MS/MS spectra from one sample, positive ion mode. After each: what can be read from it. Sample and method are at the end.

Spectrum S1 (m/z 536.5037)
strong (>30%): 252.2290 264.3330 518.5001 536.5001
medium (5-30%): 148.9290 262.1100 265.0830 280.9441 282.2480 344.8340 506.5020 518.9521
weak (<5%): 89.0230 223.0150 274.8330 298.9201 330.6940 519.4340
Best ion formula, uncertain: C34H66NO3+. This ion alone may not settle the call. RT 11.8 min.

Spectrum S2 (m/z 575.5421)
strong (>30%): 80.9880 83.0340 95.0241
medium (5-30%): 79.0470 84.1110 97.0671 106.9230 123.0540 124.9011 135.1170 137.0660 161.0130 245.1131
By mass alone: 135.1170 C10H15+, 95.0241 C4H3N2O+. No formula scored well. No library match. RT 11.7 min.

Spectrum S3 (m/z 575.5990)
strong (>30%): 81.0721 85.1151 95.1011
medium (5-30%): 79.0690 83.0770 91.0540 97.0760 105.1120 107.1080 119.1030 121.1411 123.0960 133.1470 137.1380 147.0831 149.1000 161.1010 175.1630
By mass alone: 97.0760 C5H9N2+, 91.0540 C7H7+. No formula scored well. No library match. RT 11.2 min.

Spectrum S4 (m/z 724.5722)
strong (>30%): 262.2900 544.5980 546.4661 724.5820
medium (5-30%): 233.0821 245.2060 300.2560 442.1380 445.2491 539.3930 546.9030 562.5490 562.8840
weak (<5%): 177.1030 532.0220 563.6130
Best ion formula, uncertain: C42H78NO8+. This ion alone may not settle the call. RT 11.4 min.

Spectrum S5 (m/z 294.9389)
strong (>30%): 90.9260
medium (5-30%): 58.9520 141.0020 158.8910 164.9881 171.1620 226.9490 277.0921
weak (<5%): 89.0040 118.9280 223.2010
Likely inorganic or metal-containing ion. RT 11.9 min.

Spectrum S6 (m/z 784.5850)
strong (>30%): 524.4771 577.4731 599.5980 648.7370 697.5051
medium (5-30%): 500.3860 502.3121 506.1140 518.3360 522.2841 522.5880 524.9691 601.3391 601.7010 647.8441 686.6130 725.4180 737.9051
Best ion formula, uncertain: C44H83NO8P+. RT 11.6 min.

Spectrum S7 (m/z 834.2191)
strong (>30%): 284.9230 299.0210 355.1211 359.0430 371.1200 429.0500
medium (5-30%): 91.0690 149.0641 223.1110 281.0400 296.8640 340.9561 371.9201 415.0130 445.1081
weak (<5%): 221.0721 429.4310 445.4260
Likely siloxane background ion. A better scan would help confirm this. RT 12.0 min.

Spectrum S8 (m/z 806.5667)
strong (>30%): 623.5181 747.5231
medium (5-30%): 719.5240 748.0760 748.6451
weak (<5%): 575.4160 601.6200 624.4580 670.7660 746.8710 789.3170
Best ion formula, uncertain: C46H81NO8P+. A better scan would help confirm this. RT 11.7 min.

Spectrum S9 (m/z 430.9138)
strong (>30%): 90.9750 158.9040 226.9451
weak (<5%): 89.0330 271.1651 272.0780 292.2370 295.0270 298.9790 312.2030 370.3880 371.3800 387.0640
Likely inorganic or metal-containing ion. RT 11.6 min.

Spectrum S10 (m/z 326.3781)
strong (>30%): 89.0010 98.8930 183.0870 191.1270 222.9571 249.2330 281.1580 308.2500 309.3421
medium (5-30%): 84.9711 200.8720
Best ion formula, uncertain: C22H48N+. Some main peaks are unassigned, so the spectrum may be mixed. RT 11.7 min.

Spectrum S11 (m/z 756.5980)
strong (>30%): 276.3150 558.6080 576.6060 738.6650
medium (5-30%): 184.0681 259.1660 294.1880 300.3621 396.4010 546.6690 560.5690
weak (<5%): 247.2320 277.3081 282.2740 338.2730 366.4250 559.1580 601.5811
The ion is C43H82NO9+. A better scan would help confirm this. Some main peaks are unassigned, so the spectrum may be mixed. RT 11.8 min.

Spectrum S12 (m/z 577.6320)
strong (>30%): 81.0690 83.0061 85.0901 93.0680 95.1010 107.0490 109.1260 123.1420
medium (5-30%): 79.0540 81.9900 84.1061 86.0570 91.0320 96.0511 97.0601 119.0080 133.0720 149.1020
By mass alone: 107.0490 C7H7O+, 79.0540 C6H7+. No formula scored well. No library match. RT 11.3 min.

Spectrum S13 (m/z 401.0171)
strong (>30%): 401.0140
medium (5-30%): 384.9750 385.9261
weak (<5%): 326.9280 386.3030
Likely inorganic or metal-containing ion. RT 11.4 min.

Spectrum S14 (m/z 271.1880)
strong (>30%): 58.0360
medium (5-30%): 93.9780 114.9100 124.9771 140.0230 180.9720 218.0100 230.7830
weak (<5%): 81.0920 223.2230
The ion is C13H28NaO4+. This ion alone may not settle the call. Some main peaks are unassigned, so the spectrum may be mixed. RT 11.9 min.

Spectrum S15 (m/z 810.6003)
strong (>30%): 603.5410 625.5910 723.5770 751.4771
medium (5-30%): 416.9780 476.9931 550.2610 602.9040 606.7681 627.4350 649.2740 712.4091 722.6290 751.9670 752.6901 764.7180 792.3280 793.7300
Best ion formula, uncertain: C46H85NO8P+. RT 11.6 min.

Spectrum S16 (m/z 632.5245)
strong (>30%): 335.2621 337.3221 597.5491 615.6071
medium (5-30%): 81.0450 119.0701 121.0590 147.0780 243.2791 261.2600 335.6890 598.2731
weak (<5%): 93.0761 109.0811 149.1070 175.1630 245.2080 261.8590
Best ion formula, uncertain: C39H70NO5+. Some main peaks are unassigned, so the spectrum may be mixed. RT 11.9 min.

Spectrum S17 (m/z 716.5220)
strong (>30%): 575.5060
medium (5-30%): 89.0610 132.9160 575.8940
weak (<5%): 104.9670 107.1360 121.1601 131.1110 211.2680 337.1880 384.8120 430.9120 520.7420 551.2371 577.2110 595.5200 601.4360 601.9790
Best ion formula, uncertain: C39H75NO8P+. RT 11.7 min.

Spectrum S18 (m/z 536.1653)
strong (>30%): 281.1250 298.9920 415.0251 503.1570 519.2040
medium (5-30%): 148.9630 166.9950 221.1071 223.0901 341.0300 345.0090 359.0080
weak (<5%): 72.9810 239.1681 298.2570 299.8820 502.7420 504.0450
Likely siloxane background ion. A better scan would help confirm this. RT 11.9 min.

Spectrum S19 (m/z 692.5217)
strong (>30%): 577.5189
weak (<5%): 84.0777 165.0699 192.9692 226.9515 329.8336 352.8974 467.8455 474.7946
Best ion formula, uncertain: C37H75NO8P+. Class: Glycerophospholipids. RT 12.0 min.

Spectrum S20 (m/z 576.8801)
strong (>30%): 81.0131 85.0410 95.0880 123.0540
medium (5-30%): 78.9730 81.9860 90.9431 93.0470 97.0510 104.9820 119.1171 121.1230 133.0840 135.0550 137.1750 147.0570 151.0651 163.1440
By mass alone: 163.1440 C7H19N2O2+, 97.0510 C3H5N4+. No formula scored well. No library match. RT 11.2 min.

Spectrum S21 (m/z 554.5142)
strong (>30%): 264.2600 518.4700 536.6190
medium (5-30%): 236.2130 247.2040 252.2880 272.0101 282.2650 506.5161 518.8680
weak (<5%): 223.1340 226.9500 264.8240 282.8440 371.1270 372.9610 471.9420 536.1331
The ion is C34H68NO4+. A better scan would help confirm this. Some main peaks are unassigned, so the spectrum may be mixed. RT 11.8 min.

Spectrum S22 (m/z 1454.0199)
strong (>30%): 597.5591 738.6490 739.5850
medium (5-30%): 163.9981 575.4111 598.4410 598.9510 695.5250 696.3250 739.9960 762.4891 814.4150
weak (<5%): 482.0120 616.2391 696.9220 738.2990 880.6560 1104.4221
Best ion formula, uncertain: C78H148N2NaO16P2+. This ion alone may not settle the call. Some main peaks are unassigned, so the spectrum may be mixed. RT 11.2 min.

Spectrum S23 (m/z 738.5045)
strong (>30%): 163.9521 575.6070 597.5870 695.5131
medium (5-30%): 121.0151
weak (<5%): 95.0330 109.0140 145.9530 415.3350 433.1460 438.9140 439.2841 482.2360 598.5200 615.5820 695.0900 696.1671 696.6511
The ion is C39H74NNaO8P+. A better scan would help confirm this. RT 11.3 min.

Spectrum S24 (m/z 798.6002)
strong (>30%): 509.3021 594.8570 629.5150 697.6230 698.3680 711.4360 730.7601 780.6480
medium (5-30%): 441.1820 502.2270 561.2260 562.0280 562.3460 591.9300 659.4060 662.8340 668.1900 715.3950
Best ion formula, uncertain: C45H85NO8P+. A better scan would help confirm this. Some main peaks are unassigned, so the spectrum may be mixed. RT 11.8 min.

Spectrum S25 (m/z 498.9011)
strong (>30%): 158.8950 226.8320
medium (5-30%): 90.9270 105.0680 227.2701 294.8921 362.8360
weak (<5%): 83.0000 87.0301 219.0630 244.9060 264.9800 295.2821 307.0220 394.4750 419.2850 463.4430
Likely inorganic or metal-containing ion. RT 12.0 min.

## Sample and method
Source: Komagataella phaffii
Acquired on: Orbitrap ID-X
Preparation in this study: Reverse phase Acquity HSS T3 column (2.1x150 mm, 1.8 um), ACN/water and IPA/ACN with ammonium formate and formic acid, 23 min gradient; Orbitrap ID-X, positive mode, MSn with ion trap MS3.
Sample: material: yeast cells; method: reverse phase, positive mode, MSn (MS3) on Orbitrap ID-X
Data set: Komagataella phaffii lipids RP IDX
MassIVE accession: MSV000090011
